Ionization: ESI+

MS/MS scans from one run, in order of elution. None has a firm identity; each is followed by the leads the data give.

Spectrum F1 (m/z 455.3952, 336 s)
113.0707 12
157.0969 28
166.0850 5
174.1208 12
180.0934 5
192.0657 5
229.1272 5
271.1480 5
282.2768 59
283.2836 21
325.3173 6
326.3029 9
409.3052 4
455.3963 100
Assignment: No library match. No formula scored well. Low-mass fragments fit 157.0969 C7H13N2O2+, 113.0707 C5H9N2O+.

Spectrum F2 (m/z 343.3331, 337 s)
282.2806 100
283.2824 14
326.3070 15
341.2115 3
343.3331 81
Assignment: Composition C20H43N2O2+; not identified further. A better scan would help confirm this.

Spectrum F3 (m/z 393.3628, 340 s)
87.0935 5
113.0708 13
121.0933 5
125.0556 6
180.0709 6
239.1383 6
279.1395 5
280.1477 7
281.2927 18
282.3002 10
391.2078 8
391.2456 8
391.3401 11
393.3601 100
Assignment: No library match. No formula scored well. Low-mass fragments fit 113.0708 C5H9N2O+.

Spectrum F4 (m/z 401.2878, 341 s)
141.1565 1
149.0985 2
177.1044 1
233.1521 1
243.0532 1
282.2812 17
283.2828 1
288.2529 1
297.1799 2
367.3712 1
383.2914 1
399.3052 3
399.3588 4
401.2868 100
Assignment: Tentative composition C20H42NaO6+. This ion alone may not settle the call.

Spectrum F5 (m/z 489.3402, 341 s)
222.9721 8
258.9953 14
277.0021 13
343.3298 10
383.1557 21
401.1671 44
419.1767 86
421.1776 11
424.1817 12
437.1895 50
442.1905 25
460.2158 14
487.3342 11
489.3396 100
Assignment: Tentative composition C24H50NaO8+. This ion alone may not settle the call. Much of the strong signal is not assigned to this ion.

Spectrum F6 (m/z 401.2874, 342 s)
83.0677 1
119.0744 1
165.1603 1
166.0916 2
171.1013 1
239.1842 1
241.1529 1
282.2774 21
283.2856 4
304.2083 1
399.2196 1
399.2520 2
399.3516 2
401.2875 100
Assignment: Composition C20H42NaO6+; not identified further. This ion alone may not settle the call.

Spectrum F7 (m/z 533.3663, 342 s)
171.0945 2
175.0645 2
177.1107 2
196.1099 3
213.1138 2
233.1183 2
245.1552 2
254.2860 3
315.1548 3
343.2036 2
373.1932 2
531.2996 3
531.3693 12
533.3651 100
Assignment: Composition C26H54NaO9+; not identified further. This ion alone may not settle the call.

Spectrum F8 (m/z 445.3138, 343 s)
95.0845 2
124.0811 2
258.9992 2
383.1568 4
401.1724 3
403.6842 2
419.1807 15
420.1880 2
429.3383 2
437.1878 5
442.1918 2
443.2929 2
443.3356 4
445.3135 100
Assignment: Composition C22H46NaO7+; not identified further. This ion alone may not settle the call.

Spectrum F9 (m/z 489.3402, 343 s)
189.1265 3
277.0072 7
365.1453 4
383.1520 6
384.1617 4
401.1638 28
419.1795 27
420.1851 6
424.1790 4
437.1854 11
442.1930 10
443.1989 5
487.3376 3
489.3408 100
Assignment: Tentative composition C24H50NaO8+. This ion alone may not settle the call.

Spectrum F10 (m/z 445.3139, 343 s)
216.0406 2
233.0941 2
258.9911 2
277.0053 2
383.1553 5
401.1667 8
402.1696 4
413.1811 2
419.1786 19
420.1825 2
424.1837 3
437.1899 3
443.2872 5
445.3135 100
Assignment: Tentative composition C22H46NaO7+. This ion alone may not settle the call.

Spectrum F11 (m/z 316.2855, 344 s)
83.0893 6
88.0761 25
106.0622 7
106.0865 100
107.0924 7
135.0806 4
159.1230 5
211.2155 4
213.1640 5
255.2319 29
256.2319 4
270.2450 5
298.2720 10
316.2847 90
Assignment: Tentatively N,N-bis(2-hydroxyethyl)tetradecanamide, CCCCCCCCCCCCCC(=O)N(CCO)CCO or a related isomer (C18H37NO3, [M+H]+).
Structure candidates for C18H37NO3 [M+H]+, most likely first: N,N-bis(2-hydroxyethyl)tetradecanamide, CCCCCCCCCCCCCC(=O)N(CCO)CCO (0.69); other (0.31)
Annotated peaks: 88.0761: C4H10NO+; 106.0865: C4H12NO2+; 255.2319: C16H31O2+ (C2H7NO lost); 316.2847: C18H38NO3+ precursor

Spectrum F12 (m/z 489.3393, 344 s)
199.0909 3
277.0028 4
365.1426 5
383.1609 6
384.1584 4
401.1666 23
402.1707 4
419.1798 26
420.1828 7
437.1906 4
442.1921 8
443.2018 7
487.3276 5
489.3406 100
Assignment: Composition C24H50NaO8+; not identified further. This ion alone may not settle the call.

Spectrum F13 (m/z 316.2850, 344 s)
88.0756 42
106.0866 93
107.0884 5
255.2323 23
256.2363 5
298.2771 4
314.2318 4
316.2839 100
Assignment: Likely N,N-bis(2-hydroxyethyl)tetradecanamide, CCCCCCCCCCCCCC(=O)N(CCO)CCO or a close isomer (C18H37NO3, [M+H]+).
Structure candidates for C18H37NO3 [M+H]+, most likely first: N,N-bis(2-hydroxyethyl)tetradecanamide, CCCCCCCCCCCCCC(=O)N(CCO)CCO (0.72); other (0.28)
Annotated peaks: 88.0756: C4H10NO+; 106.0866: C4H12NO2+; 255.2323: C16H31O2+ (C2H7NO lost); 316.2839: C18H38NO3+ precursor

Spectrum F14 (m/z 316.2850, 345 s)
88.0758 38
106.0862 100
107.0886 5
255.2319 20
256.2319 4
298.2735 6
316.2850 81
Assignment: Likely N,N-bis(2-hydroxyethyl)tetradecanamide, CCCCCCCCCCCCCC(=O)N(CCO)CCO or a close isomer (C18H37NO3, [M+H]+).
Structure candidates for C18H37NO3 [M+H]+, most likely first: N,N-bis(2-hydroxyethyl)tetradecanamide, CCCCCCCCCCCCCC(=O)N(CCO)CCO (0.72); other (0.28)
Annotated peaks: 88.0758: C4H10NO+; 106.0862: C4H12NO2+; 255.2319: C16H31O2+ (C2H7NO lost); 298.2735: C18H36NO2+ (H2O lost); 316.2850: C18H38NO3+ precursor

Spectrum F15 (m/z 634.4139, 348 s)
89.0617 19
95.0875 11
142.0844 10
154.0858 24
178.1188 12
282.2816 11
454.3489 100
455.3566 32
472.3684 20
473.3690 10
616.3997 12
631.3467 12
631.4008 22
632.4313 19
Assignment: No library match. No formula scored well. Neutral losses: C6H12O6 to 454.3489. Low-mass fragments fit 154.0858 C8H12NO2+.

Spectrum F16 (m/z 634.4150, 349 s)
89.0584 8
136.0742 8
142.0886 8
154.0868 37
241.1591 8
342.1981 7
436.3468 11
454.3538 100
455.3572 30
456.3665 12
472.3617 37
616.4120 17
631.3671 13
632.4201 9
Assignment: Tentative composition C31H57N5NaO7+. This ion alone may not settle the call.
Annotated peaks: 154.0868: C8H12NO2+; 241.1591: C17H21O+; 436.3468: C20H46N5O5+ (C11H11NaO2 lost); 472.3617: C25H47N5NaO2+ (C6H10O5 lost)

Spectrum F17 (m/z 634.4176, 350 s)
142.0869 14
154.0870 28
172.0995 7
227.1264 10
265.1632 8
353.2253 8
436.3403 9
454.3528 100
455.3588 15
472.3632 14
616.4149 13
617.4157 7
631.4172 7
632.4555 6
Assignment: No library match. No formula scored well. Neutral losses: C6H10O5 to 472.3632, C6H12O6 to 454.3528.

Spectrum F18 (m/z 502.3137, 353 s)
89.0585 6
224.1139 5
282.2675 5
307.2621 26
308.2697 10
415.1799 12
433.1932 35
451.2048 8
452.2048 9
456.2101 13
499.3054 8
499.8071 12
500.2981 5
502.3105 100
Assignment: Tentative composition C27H45NNaO6+. A better scan would help confirm this.

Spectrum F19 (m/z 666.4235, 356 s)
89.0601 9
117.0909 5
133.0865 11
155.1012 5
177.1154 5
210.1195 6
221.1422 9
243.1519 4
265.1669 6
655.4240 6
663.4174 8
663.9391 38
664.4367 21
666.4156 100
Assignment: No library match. No formula scored well. Low-mass fragments fit 117.0909 C6H13O2+, 89.0601 C4H9O2+. Often a marker: 89.0601 (polyethylene glycol unit); isomers are possible.

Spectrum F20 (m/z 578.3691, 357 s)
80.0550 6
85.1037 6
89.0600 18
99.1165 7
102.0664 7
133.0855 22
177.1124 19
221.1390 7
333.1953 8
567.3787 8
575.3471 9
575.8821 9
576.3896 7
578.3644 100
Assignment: Tentative composition C32H52NO8+. This ion alone may not settle the call.
Annotated peaks: 99.1165: C7H15+; 578.3644: C32H52NO8+ precursor

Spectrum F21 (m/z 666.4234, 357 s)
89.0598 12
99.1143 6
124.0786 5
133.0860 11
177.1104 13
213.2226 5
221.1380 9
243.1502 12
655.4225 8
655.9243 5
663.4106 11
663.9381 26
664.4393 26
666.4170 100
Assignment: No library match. No formula scored well. Low-mass fragments fit 133.0860 C6H13O3+, 89.0598 C4H9O2+. Often a marker: 133.0860 (polyethylene glycol unit), 89.0598 (polyethylene glycol unit); isomers are possible.

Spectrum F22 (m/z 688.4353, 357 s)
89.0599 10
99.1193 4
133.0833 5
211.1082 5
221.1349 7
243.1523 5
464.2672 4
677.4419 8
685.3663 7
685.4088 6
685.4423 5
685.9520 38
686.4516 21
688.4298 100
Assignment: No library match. No formula scored well. Low-mass fragments fit 89.0599 C4H9O2+. Often a marker: 89.0599 (polyethylene glycol unit); isomers are possible.

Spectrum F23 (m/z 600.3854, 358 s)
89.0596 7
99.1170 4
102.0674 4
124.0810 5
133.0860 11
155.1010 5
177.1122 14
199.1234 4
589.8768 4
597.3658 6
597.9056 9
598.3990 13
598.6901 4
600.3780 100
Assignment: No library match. No formula scored well. Low-mass fragments fit 133.0860 C6H13O3+, 99.1170 C7H15+, 89.0596 C4H9O2+. Often a marker: 133.0860 (polyethylene glycol unit), 89.0596 (polyethylene glycol unit); isomers are possible.

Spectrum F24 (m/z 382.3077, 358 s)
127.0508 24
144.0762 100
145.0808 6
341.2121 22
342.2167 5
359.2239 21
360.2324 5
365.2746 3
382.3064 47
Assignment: Tentative composition C21H40N3O3+. A better scan would help confirm this.
Annotated peaks: 127.0508: C5H7N2O2+; 144.0762: C5H10N3O2+; 382.3064: C21H40N3O3+ precursor

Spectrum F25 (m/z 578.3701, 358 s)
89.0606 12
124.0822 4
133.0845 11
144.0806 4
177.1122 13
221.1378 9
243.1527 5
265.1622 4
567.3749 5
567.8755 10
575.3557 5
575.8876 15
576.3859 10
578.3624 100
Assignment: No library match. No formula scored well. Low-mass fragments fit 144.0806 C10H10N+.

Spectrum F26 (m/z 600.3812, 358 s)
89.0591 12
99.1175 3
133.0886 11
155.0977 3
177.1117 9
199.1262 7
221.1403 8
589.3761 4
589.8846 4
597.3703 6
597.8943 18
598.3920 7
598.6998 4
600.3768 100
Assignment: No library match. No formula scored well. Low-mass fragments fit 89.0591 C4H9O2+. Often a marker: 89.0591 (polyethylene glycol unit); isomers are possible.

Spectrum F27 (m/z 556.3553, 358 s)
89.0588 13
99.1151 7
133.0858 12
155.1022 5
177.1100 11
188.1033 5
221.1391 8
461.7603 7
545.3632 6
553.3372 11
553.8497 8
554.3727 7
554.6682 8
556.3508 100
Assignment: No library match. No formula scored well. Low-mass fragments fit 133.0858 C6H13O3+, 89.0588 C4H9O2+. Often a marker: 133.0858 (polyethylene glycol unit), 89.0588 (polyethylene glycol unit); isomers are possible.

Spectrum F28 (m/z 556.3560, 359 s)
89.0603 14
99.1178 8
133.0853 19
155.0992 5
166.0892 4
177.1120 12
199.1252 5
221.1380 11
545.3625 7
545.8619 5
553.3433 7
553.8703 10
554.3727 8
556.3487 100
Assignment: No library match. No formula scored well.

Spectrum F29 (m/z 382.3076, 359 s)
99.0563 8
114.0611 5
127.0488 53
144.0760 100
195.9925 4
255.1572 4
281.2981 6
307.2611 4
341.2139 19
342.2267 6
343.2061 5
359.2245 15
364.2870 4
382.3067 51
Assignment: Tentative composition C21H40N3O3+. A better scan would help confirm this.
Annotated peaks: 144.0760: C5H10N3O2+; 382.3067: C21H40N3O3+ precursor
